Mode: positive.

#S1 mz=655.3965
177.0567:4 253.1958:7[C19H25+] 321.1150:5[C20H17O4+] 321.1821:99[C20H26NaO2+] 322.1850:30 337.1036:17 337.2393:8[C20H33O4+] 338.1111:5 339.1921:100[C20H28NaO3+] 339.2499:5[C18H36NaO4+] 340.1993:30 340.2513:4 341.1992:8[C18H29O6+] 655.3931:4[C40H56NaO6+ precursor]
Result: Ion formula probably C40H56NaO6+. Eluted at 3.4 min.

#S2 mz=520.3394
86.0973:7[C5H12N+] 95.0861:4[C7H11+] 104.1075:28[C5H14NO+] 109.0997:4 124.9988:5 146.9824:16 184.0738:100[C5H15NO4P+] 185.0752:5 313.2761:7[C19H37O3+] 314.2748:9 337.2730:6[C21H37O3+] 459.2501:19 517.3517:4 520.3368:11[C26H51NO7P+ precursor]
Result: Tentatively the lipid LPC 18:2 (C26H50NO7P, [M+H]+). Eluted at 3.5 min.

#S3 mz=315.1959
117.0715:10[C9H9+] 129.0726:12 143.0879:7 145.0658:16[C10H9O+] 147.0842:7 157.0656:6[C11H9O+] 171.0834:15 173.0980:10[C12H13O+] 187.1120:100[C13H15O+] 188.1182:9 199.1088:16 213.1288:24[C15H17O+] 214.1344:9 315.1948:14[C20H27O3+ precursor]
Result: Tentatively CC(C)c1ccc2c(c1)C(=O)CC1C(C)(C(=O)O)CCCC21C or a related isomer (C20H26O3, [M+H]+). A better scan would help confirm this. Eluted at 3.5 min.
Chance of each structure for C20H26O3 [M+H]+: CC(C)c1ccc2c(c1)C(=O)CC1C(C)(C(=O)O)CCCC21C 42% | CC(C)c1ccc2c(c1)C(=O)CC1C(C)(OC=O)CCCC21C 11% | something else 47%

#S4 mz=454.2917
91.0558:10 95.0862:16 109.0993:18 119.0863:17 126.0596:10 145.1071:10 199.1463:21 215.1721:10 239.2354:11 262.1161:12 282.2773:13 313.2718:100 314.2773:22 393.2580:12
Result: Ion formula C21H45NO7P+; adduct and structure open. A better scan would help confirm this. Eluted at 3.5 min.

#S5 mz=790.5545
86.0959:2 104.1067:42[C5H14NO+] 105.1115:3 146.9835:6[C4H4O4P+] 184.0723:4 313.2725:5[C19H37O3+] 459.2485:90 460.2501:23 461.2540:3 518.3203:100 519.3260:27 520.3315:8 544.3320:2
Result: Tentatively the lipid PC 34:2;O2 (C42H80NO10P, [M+H]+). A better scan would help confirm this. Eluted at 3.6 min.

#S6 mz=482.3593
86.0981:13 104.1078:69[C5H14NO+] 105.1108:11 125.0013:34[C2H6O4P+] 143.0105:20[C2H8O5P+] 149.0968:19[C10H13O+] 149.1370:10 165.0888:10 166.0659:10 184.0737:100[C5H15NO4P+] 185.0820:10 339.2890:18[C21H39O3+] 480.3449:14 482.3533:27
Result: Tentatively the lipid PC O-16:0 (C24H52NO6P, [M+H]+). A better scan would help confirm this. Eluted at 3.7 min.

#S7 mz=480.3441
86.0941:8 104.1071:26[C5H14NO+] 125.0007:35[C2H6O4P+] 165.0921:14[C10H13O2+] 171.0840:7 181.0267:18[C5H10O5P+] 184.0742:100[C5H15NO4P+] 191.1056:9 203.1473:8 205.1229:10[C13H17O2+] 240.1033:11 308.2952:8[C20H38NO+] 339.2870:8 480.3393:22
Result: Ion C24H51NO6P+, likely [M+H]+ of C24H50NO6P; structure open. Eluted at 3.8 min.

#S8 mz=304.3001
91.0550:81[C7H7+] 92.0598:11 105.0679:4 109.1026:7[C8H13+] 123.1190:4 131.0886:4 184.0714:6 212.2384:100[C14H30N+ (loss of C7H8)] 213.2010:4 213.2412:18 214.2461:4 214.9462:5 284.2898:4 304.2998:59[C21H38N+ precursor]
Result: Ion formula C21H38N+; adduct and structure open. A better scan would help confirm this. Eluted at 3.9 min.

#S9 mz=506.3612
104.1078:53[C5H14NO+] 159.1187:9 175.1530:10 181.0277:9 184.0739:100[C5H15NO4P+] 240.1063:12 327.2982:12 485.3564:11 486.3590:8 503.3110:9 503.3647:16 504.3159:14 504.3647:10 506.3608:28[C26H53NO6P+ precursor]
Result: Ion formula C26H53NO6P+; adduct and structure open. Eluted at 4.0 min.

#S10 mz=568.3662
96.0948:7 109.1014:10[C8H13+] 124.0777:6 126.0247:9 137.0996:12 165.0926:100[C10H13O2+] 166.0938:15 184.0778:7 203.1467:9[C11H23OS+] 203.1712:8 243.0851:8[C15H15OS+] 292.2724:7 404.2765:12 511.2720:7
Result: Ion formula probably C31H54NO6S+. Eluted at 4.0 min.

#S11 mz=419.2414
95.0882:21 121.1005:17[C9H13+] 133.1028:17[C10H13+] 147.0831:13 154.0620:16 173.0950:14 181.0880:18 195.1032:31[C11H15O3+] 197.0820:100[C10H13O4+] 201.0962:13 205.0865:17[C12H13O3+] 221.1198:14 231.1046:29 249.1104:15
Result: Ion formula C24H35O6+; adduct and structure open. A better scan would help confirm this. Eluted at 4.1 min.

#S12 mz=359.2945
93.0688:39 107.0852:61[C8H11+] 109.1001:39 121.1006:73[C9H13+] 123.1177:30[C9H15+] 133.0999:25 135.1173:100[C10H15+] 147.1173:28[C11H15+] 149.1336:100[C11H17+] 163.1496:34[C12H19+] 177.1289:31[C12H17O+] 181.1229:25[C11H17O2+] 189.1626:27 359.2953:60[C24H39O2+ precursor]
Result: Tentatively Lithocholic acid, CC(CCC(=O)O)C1CCC2C3CCC4CC(O)CCC4(C)C3CCC12C (C24H40O3, [M+H-H2O]+). Likely class: Steroids and steroid derivatives. Eluted at 4.2 min.
Chance of each structure for C24H40O3 [M+H-H2O]+: Lithocholic acid, CC(CCC(=O)O)C1CCC2C3CCC4CC(O)CCC4(C)C3CCC12C 59% | CC(CCC(=O)O)C1CCC2C3CCC4CCCC(O)C4(C)C3CCC12C 4% | 7alpha-Hydroxy-5beta-cholan-24-oic Acid, CC(CCC(=O)O)C1CCC2C3C(O)CC4CCCCC4(C)C3CCC12C 3% | something else 34%

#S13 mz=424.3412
85.0288:56[C4H5O2+] 96.0943:11 97.1003:20[C7H13+] 133.1029:12[C10H13+] 135.1169:11[C10H15+] 144.1016:63[C7H14NO2+] 147.1167:12[C11H15+] 151.1182:21 161.1321:17[C12H17+] 163.1472:12 175.1492:13[C13H19+] 227.1250:12 263.2380:12[C18H31O+] 424.3412:100[C25H46NO4+ precursor]
Result: Ion formula probably C25H46NO4+. Eluted at 4.2 min.

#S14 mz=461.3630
109.1013:12[C8H13+] 137.0983:12 149.0978:10[C10H13O+] 163.1109:9 165.0927:100[C10H13O2+] 166.0932:12 177.0914:15[C11H13O2+] 179.0684:9 179.1102:9 180.0711:9 192.1113:13 204.1203:9 205.1243:10[C13H17O2+] 345.2229:10
Result: Ion C29H49O4+, likely [M+H]+ of C29H48O4; structure open. Eluted at 4.6 min.
Chance of each structure: 13'-carboxy-alpha-tocopherol, Cc1c(C)c2c(c(C)c1O)CCC(C)(CCCC(C)CCCC(C)CCCC(C)C(=O)O)O2 as [M+H]+ 44% | Cc1c(C)c2c(c(C)c1O)CCC(C)(CCCC(C)CCCC(C)(O)CCC(O)C(C)(C)O)O2 as [M+H-H2O]+ 5% | something else 51%

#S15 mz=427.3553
98.1022:7 133.0907:12 135.1131:13 137.0998:7 145.1067:7 149.0952:14 149.1322:8[C11H17+] 151.0717:8 163.0804:7 165.0912:100[C10H13O2+] 169.1567:8 324.2851:7 353.2146:7 384.3280:7
Result: Ion C29H47O2+, likely [M+H]+ of C29H46O2; structure open. Eluted at 4.6 min.

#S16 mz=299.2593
79.0529:30 81.0703:32[C6H9+] 91.0529:29 93.0706:37[C7H9+] 95.0852:74[C7H11+] 105.0683:26 107.0850:27[C8H11+] 109.1023:100[C8H13+] 119.0841:30 123.1168:78[C9H15+] 133.1024:30[C10H13+] 141.1278:61[C9H17O+] 147.1182:28[C11H15+] 161.1326:28[C12H17+]
Result: Tentatively 10-Oxooctadecanoic acid, CCCCCCCCC(=O)CCCCCCCCC(=O)O (C18H34O3, [M+H]+). Likely class: Fatty Acyls. Eluted at 4.7 min.
Chance of each structure for C18H34O3 [M+H]+: 10-Oxooctadecanoic acid, CCCCCCCCC(=O)CCCCCCCCC(=O)O 61% | something else 39%

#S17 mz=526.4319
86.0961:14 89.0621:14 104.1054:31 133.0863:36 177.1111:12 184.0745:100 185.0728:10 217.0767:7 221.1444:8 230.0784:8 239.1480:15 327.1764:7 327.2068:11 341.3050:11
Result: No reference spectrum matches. Formula: undetermined. Low-mass fragments fit 86.0961 C5H12N+. Eluted at 4.9 min.

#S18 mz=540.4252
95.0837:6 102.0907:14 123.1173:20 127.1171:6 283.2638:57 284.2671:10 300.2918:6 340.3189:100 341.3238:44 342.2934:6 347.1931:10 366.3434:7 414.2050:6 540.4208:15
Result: Ion formula probably C31H58NO6+. A better scan would help confirm this. Eluted at 5.2 min.

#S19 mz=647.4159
99.0113:6 101.0610:4[C5H9O2+] 113.0266:8 131.0330:6 137.0995:13 137.1319:5[C10H17+] 141.0208:8 159.0295:10[C6H7O5+] 165.0922:100[C10H13O2+] 166.0969:9 179.1093:8 205.1174:5 269.1887:5 647.4075:5
Result: Ion formula probably C37H59O9+. A better scan would help confirm this. Eluted at 5.3 min.

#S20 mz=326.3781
184.2062:4[C12H26N+] 185.2062:3 186.2223:48[C12H28N+] 187.2268:5 188.2301:2 326.3775:100[C22H48N+ precursor]
Result: Tentatively Didecyl-dimethylammonium, CCCCCCCCCC[N+](C)(C)CCCCCCCCCC or a related isomer (C22H48N, [M]+). A better scan would help confirm this. Eluted at 5.3 min.
Chance of each structure for C22H48N [M]+: Didecyl-dimethylammonium, CCCCCCCCCC[N+](C)(C)CCCCCCCCCC 58% | something else 42%

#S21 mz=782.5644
86.0963:10[C5H12N+] 146.9824:100[C2H5NaO4P+] 164.9924:15[C2H7NaO5P+] 184.0751:43 577.5176:27 578.5236:16 597.4855:10 598.4859:10 599.4996:51 600.5038:27 723.4888:38 724.4974:18 780.5427:9 782.5624:49[C42H82NNaO8P+ precursor]
Result: Likely the lipid PC 34:1 (C42H82NO8P, [M+Na]+). Eluted at 5.4 min.

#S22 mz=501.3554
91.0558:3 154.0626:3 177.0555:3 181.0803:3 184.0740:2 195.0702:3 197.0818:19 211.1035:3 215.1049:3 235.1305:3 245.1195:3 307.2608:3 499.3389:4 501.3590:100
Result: Ion formula probably C31H49O5+. A better scan would help confirm this. Eluted at 5.5 min.

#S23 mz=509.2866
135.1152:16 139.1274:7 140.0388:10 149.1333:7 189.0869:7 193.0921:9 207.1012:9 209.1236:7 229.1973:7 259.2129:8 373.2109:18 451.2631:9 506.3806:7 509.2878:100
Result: Ion formula probably C29H42NaO6+. A better scan would help confirm this. Eluted at 5.5 min.

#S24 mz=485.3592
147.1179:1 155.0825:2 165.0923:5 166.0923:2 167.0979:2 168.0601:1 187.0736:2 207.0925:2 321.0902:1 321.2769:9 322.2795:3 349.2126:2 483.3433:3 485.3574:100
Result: Ion formula probably C29H50NaO4+. This ion alone may not settle the call. Eluted at 5.6 min.

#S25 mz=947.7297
169.1048:3 189.1691:3 249.1462:3 349.2125:3 483.2577:3 483.3443:6[C29H48NaO4+] 483.3771:3 484.3499:11 485.2182:3 485.3601:100[C29H50NaO4+] 486.3627:22 487.2534:3 487.3602:8 499.3645:3
Result: Ion formula probably C58H100NaO8+. This ion alone may not settle the call. Eluted at 5.6 min.

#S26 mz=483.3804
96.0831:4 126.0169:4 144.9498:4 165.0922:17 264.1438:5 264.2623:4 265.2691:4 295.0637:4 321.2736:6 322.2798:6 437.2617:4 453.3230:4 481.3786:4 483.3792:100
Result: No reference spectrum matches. Formula: undetermined. Eluted at 5.7 min.

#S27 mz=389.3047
111.0497:2 121.1011:2 137.0961:14[C9H13O+] 137.1320:3 145.1033:2 165.0918:100[C10H13O2+] 166.0946:17 167.0936:3
Result: Ion C25H41O3+, likely [M+H]+ of C25H40O3; structure open. Eluted at 5.7 min.
Chance of each structure for C25H40O3 [M+H]+: CC(=O)C(C)CCCC(C)CCCC1(C)CCc2c(C)c(O)c(C)c(C)c2O1 44% | CCCCCCCCCCC1(C)CCc2c(C)c(OC(C)=O)c(C)c(C)c2O1 4% | something else 52%

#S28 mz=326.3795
85.1004:5[C6H13+] 184.2048:5 186.1628:5 186.2225:48[C12H28N+] 187.2217:5 221.1859:4 276.8647:4 286.1864:4 326.3768:100[C22H48N+ precursor]
Result: Tentatively Didecyl-dimethylammonium, CCCCCCCCCC[N+](C)(C)CCCCCCCCCC or a related isomer (C22H48N, [M]+). A better scan would help confirm this. Eluted at 5.8 min.
Chance of each structure for C22H48N [M]+: Didecyl-dimethylammonium, CCCCCCCCCC[N+](C)(C)CCCCCCCCCC 45% | something else 55%

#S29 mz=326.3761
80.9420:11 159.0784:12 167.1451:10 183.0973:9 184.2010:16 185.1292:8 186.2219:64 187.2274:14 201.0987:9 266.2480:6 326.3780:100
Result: Tentatively Didecyl-dimethylammonium, CCCCCCCCCC[N+](C)(C)CCCCCCCCCC or a related isomer (C22H48N, [M]+). Eluted at 5.9 min.

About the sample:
Sample origin: Mus musculus
Instrument: impact
Study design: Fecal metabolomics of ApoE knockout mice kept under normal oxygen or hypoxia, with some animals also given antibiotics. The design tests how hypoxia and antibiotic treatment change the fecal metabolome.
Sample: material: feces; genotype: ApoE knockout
Project: ApoE-Knockout Mice Hypoxia Antibiotics
